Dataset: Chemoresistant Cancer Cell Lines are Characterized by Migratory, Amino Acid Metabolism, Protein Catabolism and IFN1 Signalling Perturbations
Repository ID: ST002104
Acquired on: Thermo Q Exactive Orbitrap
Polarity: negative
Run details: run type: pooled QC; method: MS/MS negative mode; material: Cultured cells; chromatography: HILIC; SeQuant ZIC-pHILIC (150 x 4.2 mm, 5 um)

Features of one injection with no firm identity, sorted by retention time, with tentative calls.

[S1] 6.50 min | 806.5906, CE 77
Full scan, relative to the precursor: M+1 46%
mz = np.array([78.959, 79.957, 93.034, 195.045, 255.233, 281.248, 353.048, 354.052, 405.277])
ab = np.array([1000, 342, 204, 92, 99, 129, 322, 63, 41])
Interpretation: Tentative composition C43H85NO10P-.
Annotated peaks: 405.277: C21H42O5P- | 281.248: C18H33O2- | 255.233: C16H31O2- | 195.045: C13H7O2- | 93.034: C6H5O- | 78.959: O3P-

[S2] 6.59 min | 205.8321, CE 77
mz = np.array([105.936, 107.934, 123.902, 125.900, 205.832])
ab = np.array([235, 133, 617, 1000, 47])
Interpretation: Likely inorganic or metal-containing ion.

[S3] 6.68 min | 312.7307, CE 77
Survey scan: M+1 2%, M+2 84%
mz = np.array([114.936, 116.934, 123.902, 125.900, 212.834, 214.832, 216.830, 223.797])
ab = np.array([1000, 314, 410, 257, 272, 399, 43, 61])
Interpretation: Likely inorganic or metal-containing ion.
